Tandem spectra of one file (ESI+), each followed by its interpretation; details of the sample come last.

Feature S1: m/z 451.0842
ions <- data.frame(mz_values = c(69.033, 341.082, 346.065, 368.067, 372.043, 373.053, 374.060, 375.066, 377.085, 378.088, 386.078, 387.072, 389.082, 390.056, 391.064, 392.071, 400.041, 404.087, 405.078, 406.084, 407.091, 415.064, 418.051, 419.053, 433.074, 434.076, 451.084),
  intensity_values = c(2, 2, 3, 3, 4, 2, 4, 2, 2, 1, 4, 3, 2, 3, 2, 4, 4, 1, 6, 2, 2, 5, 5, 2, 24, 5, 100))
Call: Mass differences fit H2O to 433.074, CH2O2 to 405.078. Formula candidates: C22H13F2N4O5+ 0.20. Retention 449 s.

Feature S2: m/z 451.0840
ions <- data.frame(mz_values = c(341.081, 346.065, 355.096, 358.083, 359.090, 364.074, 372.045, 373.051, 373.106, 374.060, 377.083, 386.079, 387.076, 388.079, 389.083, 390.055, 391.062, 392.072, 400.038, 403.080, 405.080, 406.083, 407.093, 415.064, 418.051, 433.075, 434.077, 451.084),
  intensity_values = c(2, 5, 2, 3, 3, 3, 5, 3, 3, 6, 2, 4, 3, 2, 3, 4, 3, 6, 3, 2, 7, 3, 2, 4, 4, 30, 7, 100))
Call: Mass differences fit C2H4O2 to 391.062. Formula candidates: C22H13F2N4O5+ 0.20. Retention 450 s.

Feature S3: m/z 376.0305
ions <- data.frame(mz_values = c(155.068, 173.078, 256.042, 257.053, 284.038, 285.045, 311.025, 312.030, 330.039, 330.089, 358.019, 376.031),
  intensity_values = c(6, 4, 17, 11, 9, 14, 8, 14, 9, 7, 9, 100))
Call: Best ion formula, uncertain: C17H14NO5S2+. This scan alone may not settle the call. Retention 451 s.

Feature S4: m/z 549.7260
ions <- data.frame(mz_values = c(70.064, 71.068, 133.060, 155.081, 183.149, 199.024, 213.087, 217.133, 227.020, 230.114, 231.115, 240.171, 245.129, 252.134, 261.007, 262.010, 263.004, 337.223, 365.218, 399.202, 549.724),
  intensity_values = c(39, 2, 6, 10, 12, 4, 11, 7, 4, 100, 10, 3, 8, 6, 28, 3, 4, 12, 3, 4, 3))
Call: By mass alone: 155.081 C7H11N2O2+, 70.064 C4H8N+. Commonly read as 70.064 (proline immonium), though other structures fit. Retention 452 s.

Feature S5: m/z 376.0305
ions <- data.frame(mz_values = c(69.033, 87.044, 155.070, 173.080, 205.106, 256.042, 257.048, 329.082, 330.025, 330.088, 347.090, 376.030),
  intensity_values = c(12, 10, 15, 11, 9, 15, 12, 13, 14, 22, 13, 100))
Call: Best ion formula, uncertain: C17H14NO5S2+. This scan alone may not settle the call. Retention 453 s.

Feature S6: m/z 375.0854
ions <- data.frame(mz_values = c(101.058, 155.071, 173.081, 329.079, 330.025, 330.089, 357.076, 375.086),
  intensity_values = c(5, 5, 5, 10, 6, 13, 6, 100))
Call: Best ion formula, uncertain: C22H15O6+. Retention 454 s.
Assigned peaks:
329.079 = C21H13O4+
330.089 = C21H14O4+•
357.076 = C22H13O5+
375.086 = C22H15O6+ (precursor)
Chance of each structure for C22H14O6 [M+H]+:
Elliptinone, CC1=CC(=O)c2c(ccc(-c3ccc4c(c3O)C(=O)C=C(C)C4=O)c2O)C1=O: 0.42
O=Cc1ccc(C2OC2O)c(-c2c3ccc(=O)cc-3oc3cc(O)ccc23)c1: 0.05
something else: 0.53

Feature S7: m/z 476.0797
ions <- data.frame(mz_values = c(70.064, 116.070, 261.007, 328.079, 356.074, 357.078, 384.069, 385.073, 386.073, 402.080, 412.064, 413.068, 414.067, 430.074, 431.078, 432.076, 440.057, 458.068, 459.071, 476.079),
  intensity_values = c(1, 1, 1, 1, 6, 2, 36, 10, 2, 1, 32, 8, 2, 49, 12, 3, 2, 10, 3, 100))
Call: Mass differences fit H2O to 458.068, CH2O2 to 430.074, CH2O2 + H2O to 412.064. Retention 455 s.

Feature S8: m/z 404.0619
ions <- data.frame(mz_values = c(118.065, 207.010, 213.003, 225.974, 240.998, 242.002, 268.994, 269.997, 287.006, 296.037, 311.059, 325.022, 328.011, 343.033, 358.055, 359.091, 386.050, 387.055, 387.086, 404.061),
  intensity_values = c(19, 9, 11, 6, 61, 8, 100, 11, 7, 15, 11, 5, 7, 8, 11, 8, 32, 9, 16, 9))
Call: Best ion formula, uncertain: C19H18NO5S2+. Retention 455 s.
Assigned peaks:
118.065 = C8H8N+
207.010 = C10H7O3S+
213.003 = C9H9O2S2+
240.998 = C10H9O3S2+
268.994 = C11H9O4S2+
296.037 = C16H10NO3S+
311.059 = C17H13NO3S+•
358.055 = C18H16NO3S2+
386.050 = C19H16NO4S2+
404.061 = C19H18NO5S2+ (precursor)

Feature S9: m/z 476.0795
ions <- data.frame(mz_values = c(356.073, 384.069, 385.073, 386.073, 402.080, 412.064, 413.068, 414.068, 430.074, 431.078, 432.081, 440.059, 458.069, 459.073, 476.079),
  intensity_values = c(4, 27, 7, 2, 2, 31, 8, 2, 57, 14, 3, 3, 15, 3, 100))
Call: Mass differences fit H2O to 458.069, CH2O2 to 430.074, CH2O2 + H2O to 412.064. Retention 457 s.

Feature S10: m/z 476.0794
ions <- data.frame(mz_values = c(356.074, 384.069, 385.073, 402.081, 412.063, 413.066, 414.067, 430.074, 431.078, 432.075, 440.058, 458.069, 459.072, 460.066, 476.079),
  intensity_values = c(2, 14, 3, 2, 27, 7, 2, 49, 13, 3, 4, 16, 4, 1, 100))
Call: Mass differences fit H2O to 458.069, CH2O2 to 430.074, CH2O2 + H2O to 412.063. Retention 458 s.

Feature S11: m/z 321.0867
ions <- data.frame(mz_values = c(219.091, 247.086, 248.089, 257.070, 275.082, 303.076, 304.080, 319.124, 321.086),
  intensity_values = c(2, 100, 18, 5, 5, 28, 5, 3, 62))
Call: Likely formula C18H12N2O4 ([M+H]+, ion C18H13N2O4+). Retention 458 s.
Assigned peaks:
247.086 = C16H11N2O+
257.070 = C17H9N2O+
303.076 = C18H11N2O3+
321.086 = C18H13N2O4+ (precursor)

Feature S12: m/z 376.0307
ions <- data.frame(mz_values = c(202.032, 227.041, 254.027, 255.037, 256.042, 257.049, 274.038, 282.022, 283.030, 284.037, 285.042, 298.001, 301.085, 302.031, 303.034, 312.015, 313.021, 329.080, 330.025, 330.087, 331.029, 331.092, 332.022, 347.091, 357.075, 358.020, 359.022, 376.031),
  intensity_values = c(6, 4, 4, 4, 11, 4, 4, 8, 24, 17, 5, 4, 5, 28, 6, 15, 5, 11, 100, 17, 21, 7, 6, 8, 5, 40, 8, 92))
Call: Likely formula C17H13NO5S2 ([M+H]+, ion C17H14NO5S2+). Retention 461 s.
Assigned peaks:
202.032 = C11H8NOS+
256.042 = C14H10NO2S+
282.022 = C15H8NO3S+
283.030 = C15H9NO3S+•
284.037 = C15H10NO3S+
312.015 = C16H10NO2S2+
330.025 = C16H12NO3S2+
358.020 = C17H12NO4S2+
376.031 = C17H14NO5S2+ (precursor)

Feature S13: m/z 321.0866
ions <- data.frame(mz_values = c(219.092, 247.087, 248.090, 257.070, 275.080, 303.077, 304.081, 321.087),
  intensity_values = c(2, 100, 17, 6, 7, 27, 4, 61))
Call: Likely formula C18H12N2O4 ([M+H]+, ion C18H13N2O4+). Retention 461 s.
Assigned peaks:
247.087 = C16H11N2O+
257.070 = C17H9N2O+
275.080 = C17H11N2O2+
321.087 = C18H13N2O4+ (precursor)

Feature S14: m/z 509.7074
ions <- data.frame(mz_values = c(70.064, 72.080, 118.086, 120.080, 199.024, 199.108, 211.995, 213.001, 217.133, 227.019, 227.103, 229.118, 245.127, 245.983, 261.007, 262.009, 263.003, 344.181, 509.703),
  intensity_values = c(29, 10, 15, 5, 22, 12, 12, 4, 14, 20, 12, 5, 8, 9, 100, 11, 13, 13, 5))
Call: By mass alone: 118.086 C5H12NO2+, 72.080 C4H10N+, 70.064 C4H8N+. Commonly read as 70.064 (proline immonium), though other structures fit. Retention 461 s.

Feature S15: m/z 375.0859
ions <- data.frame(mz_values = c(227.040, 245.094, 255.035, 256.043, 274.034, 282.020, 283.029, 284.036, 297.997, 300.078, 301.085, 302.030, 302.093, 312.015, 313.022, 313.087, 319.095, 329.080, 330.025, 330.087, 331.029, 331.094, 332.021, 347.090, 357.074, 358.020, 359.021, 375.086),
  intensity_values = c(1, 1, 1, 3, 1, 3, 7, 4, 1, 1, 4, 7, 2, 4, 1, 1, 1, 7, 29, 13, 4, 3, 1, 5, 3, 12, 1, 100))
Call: Likely formula C22H14O6 ([M+H]+, ion C22H15O6+). Retention 465 s.

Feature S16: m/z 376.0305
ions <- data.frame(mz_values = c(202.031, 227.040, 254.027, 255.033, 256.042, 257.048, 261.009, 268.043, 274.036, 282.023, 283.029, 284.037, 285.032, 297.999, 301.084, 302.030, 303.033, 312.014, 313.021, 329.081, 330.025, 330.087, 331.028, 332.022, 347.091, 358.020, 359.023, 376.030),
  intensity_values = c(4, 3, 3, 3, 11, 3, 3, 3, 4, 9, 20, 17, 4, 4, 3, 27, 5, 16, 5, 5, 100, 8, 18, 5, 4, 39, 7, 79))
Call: Likely formula C17H13NO5S2 ([M+H]+, ion C17H14NO5S2+). Retention 467 s.
Assigned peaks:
202.031 = C11H8NOS+
256.042 = C14H10NO2S+
274.036 = C14H12NOS2+
283.029 = C15H9NO3S+•
284.037 = C15H10NO3S+
297.999 = C15H8NO2S2+
302.030 = C15H12NO2S2+
312.014 = C16H10NO2S2+
330.025 = C16H12NO3S2+
358.020 = C17H12NO4S2+
376.030 = C17H14NO5S2+ (precursor)

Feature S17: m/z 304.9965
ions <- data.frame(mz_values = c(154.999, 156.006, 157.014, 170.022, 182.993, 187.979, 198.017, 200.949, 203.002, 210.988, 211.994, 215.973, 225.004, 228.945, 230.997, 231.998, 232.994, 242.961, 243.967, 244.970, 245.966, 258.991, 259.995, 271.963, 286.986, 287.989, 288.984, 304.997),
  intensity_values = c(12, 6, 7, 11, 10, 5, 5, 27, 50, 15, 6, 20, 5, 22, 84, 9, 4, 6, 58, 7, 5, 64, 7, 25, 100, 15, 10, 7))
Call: Best ion formula, uncertain: C11H13O4S3+. Retention 468 s.
Assigned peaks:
154.999 = C7H7S2+
157.014 = C7H9S2+
170.022 = C8H10S2+•
182.993 = C8H7OS2+
200.949 = C7H5OS3+
203.002 = C8H11S3+
210.988 = C9H7O2S2+
215.973 = C8H8OS3+•
225.004 = C10H9O2S2+
230.997 = C9H11OS3+
232.994 = C8H9O4S2+
243.967 = C9H8O2S3+•
258.991 = C10H11O2S3+
271.963 = C10H8O3S3+•
286.986 = C11H11O3S3+
304.997 = C11H13O4S3+ (precursor)
Chance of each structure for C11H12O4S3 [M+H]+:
CSC1=C(CC(=O)O)C(=O)C(SC)=C(SC)C1=O (in silico): 0.12
something else: 0.88

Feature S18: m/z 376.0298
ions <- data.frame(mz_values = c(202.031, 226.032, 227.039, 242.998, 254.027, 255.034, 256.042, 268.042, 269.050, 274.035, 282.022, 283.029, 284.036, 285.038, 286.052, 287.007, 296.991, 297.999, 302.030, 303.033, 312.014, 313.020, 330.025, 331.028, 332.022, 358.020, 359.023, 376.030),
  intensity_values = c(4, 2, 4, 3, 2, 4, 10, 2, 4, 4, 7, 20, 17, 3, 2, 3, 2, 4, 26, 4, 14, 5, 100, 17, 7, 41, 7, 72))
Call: Likely formula C17H13NO5S2 ([M+H]+, ion C17H14NO5S2+). Retention 470 s.
Assigned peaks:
202.031 = C11H8NOS+
256.042 = C14H10NO2S+
274.035 = C14H12NOS2+
282.022 = C15H8NO3S+
283.029 = C15H9NO3S+•
284.036 = C15H10NO3S+
302.030 = C15H12NO2S2+
312.014 = C16H10NO2S2+
330.025 = C16H12NO3S2+
358.020 = C17H12NO4S2+
376.030 = C17H14NO5S2+ (precursor)

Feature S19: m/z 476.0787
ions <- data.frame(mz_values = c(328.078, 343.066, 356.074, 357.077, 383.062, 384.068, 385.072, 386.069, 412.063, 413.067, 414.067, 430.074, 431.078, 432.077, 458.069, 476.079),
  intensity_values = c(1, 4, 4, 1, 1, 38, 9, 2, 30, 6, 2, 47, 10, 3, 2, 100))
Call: Mass differences fit CH2O2 to 430.074, CH2O2 + H2O to 412.063. Retention 470 s.

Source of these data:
Sample origin: Burkholderia cenocepacia
Acquired on: impact II
Preparation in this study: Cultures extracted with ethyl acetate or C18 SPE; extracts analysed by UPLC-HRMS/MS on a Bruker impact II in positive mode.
Run details: method: positive mode, impact II; extract: C18 SPE; strain: J2315; genotype: wild type; medium: M9 minimal medium
Study: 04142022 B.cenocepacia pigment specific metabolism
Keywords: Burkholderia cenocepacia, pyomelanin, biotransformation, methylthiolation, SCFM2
